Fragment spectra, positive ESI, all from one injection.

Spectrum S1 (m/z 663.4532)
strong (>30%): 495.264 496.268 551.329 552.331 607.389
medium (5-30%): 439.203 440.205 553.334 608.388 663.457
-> Precursor loses C4H8 to 607.389. Fragments: 607.389 C38H56O4P+, 551.329 C34H48O4P+, 495.264 C30H40O4P+. [M+H]+ of C42H63O4P; best candidate, uncertain: Tris(2,4-di-tert-butylphenyl)phosphate, CC(C)(C)c1ccc(OP(=O)(Oc2ccc(C(C)(C)C)cc2C(C)(C)C)Oc2ccc(C(C)(C)C)cc2C(C)(C)C)c(C(C)(C)C)c1. Likely class: Organic phosphoric acids and derivatives. RT 502 s.
Candidates for C42H63O4P [M+H]+, with the chance of each: Tris(2,4-di-tert-butylphenyl)phosphate, CC(C)(C)c1ccc(OP(=O)(Oc2ccc(C(C)(C)C)cc2C(C)(C)C)Oc2ccc(C(C)(C)C)cc2C(C)(C)C)c(C(C)(C)C)c1 (0.56) | not listed (0.44)

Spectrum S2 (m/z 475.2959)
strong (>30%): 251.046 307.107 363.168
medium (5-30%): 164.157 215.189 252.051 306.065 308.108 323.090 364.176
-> Assigned ions: 363.168 C20H28O4P+, 307.107 C16H20O4P+, 251.046 C12H12O4P+. [M+H]+ of C28H43O4P; best candidate, uncertain: bis(2,4-ditert-butylphenyl) hydrogen phosphate, CC(C)(C)c1ccc(OP(=O)(O)Oc2ccc(C(C)(C)C)cc2C(C)(C)C)c(C(C)(C)C)c1. Likely class: Organic phosphoric acids and derivatives. RT 503 s.
Candidates for C28H43O4P [M+H]+, with the chance of each: bis(2,4-ditert-butylphenyl) hydrogen phosphate, CC(C)(C)c1ccc(OP(=O)(O)Oc2ccc(C(C)(C)C)cc2C(C)(C)C)c(C(C)(C)C)c1 (0.66) | not listed (0.34)

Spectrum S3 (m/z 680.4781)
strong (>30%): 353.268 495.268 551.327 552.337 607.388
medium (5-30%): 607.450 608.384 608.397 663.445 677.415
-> Fragments: 608.384 C37H55NO4P+, 607.388 C38H56O4P+, 551.327 C34H48O4P+, 495.268 C30H40O4P+. Best ion formula, uncertain: C42H67NO4P+. RT 510 s.

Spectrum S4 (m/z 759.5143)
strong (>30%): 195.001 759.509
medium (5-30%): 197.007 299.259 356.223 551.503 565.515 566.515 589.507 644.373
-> Main product ions: 299.259 C18H35O3+, 195.001 C3H9NaO6P+. Best ion formula, uncertain: C39H77NaO10P+. RT 527 s.

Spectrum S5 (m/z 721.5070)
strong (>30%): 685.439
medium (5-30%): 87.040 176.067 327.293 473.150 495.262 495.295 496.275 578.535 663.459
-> Best ion formula, uncertain: C44H70N2O4P+. This ion alone may not settle the call. Much of the strong signal is not assigned to this ion. RT 550 s.

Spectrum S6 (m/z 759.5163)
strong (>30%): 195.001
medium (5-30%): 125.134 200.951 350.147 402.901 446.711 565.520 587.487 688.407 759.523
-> Main product ions: 565.520 C36H69O4+, 195.001 C3H9NaO6P+. Best ion formula, uncertain: C39H77NaO10P+. RT 556 s.

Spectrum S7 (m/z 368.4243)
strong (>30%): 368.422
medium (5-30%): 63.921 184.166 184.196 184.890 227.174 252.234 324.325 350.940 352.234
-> Ion formula C25H54N+; adduct and structure open. This scan alone may not settle the call. RT 625 s.

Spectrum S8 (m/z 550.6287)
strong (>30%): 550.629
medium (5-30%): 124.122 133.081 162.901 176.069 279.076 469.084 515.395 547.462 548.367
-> Best ion formula, uncertain: C38H80N+. Much of the strong signal is not assigned to this ion. RT 629 s.

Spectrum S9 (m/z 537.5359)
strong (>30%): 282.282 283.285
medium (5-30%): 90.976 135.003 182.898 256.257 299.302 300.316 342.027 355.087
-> Best ion formula, uncertain: C34H69N2O2+. RT 632 s.

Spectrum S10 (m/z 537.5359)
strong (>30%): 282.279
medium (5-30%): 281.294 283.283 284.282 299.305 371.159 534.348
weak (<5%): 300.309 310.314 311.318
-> Assigned ions: 299.305 C18H39N2O+, 282.279 C18H36NO+, 281.294 C18H37N2+. Best ion formula, uncertain: C34H69N2O2+. RT 638 s.
Candidates for C34H68N2O2 [M+H]+, with the chance of each: N-[2-(hexadecanoylamino)ethyl]hexadecanamide, CCCCCCCCCCCCCCCC(=O)NCCNC(=O)CCCCCCCCCCCCCCC (0.31) | 2-hexyl-N-[2-(2-hexyldecanoylamino)ethyl]decanamide, CCCCCCCCC(CCCCCC)C(=O)NCCNC(=O)C(CCCCCC)CCCCCCCC (0.04) | not listed (0.65)

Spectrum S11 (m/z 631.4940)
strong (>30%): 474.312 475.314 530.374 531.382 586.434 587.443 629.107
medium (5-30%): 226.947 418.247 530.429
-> Precursor loses C2H7N to 586.434. No confident formula. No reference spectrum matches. RT 712 s.

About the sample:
Study organism: Homo sapiens
MS platform: maXis
Preparation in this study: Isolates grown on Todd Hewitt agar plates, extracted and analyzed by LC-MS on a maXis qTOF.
Medium: Todd Hewitt agar
Material: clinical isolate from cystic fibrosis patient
Dataset: CF Strains Todd Hewitt Agar
Tags: Cystic fibrosis, bacterial isolates
MassIVE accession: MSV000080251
